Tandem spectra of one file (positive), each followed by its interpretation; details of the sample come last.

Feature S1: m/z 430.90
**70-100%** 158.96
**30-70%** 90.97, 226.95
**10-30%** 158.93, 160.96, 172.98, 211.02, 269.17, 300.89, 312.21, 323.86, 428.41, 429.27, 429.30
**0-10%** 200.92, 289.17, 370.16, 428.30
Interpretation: Likely inorganic or metal-containing ion. This scan alone may not settle the call. RT 10.8 min.

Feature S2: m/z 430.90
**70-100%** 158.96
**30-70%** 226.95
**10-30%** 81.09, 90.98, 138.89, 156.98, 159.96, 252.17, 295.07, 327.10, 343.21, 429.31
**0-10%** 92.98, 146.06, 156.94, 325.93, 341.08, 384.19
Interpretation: Likely inorganic or metal-containing ion. This scan alone may not settle the call. RT 10.7 min.

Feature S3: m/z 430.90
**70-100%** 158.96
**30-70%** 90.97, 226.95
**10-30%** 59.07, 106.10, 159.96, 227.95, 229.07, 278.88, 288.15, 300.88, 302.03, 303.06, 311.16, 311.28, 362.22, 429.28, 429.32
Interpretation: Likely inorganic or metal-containing ion. This scan alone may not settle the call. RT 10.6 min.

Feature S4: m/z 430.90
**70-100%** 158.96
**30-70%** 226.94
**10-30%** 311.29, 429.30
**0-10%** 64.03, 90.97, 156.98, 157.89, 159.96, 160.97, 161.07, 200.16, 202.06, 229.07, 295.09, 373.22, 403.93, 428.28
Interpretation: Likely inorganic or metal-containing ion. RT 11.8 min.

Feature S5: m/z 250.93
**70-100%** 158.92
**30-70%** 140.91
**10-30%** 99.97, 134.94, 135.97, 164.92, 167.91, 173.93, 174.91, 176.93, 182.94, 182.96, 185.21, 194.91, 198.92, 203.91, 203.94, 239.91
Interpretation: Likely inorganic or metal-containing ion. RT 13.3 min.

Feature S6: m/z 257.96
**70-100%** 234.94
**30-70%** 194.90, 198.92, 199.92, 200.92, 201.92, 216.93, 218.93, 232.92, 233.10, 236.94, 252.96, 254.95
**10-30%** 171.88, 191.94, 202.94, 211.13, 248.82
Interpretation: Likely inorganic or metal-containing ion. RT 13.6 min.

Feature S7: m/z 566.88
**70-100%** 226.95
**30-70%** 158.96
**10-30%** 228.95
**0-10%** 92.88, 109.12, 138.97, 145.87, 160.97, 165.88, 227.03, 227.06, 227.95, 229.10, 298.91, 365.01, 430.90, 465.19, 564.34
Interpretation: Likely inorganic or metal-containing ion. This scan alone may not settle the call. RT 12.1 min.

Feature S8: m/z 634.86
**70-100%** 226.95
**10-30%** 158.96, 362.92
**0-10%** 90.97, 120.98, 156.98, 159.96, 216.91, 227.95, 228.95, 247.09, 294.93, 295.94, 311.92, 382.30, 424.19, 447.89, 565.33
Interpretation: Likely inorganic or metal-containing ion. RT 12.6 min.

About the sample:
Species: Pseudomonas aeruginosa
MS platform: maXis
Method: maXis
Strain: clinical isolate
Extract: crude extract
Project: Pseudomonas aeruginosa clinic isolates crude extraction Dataset
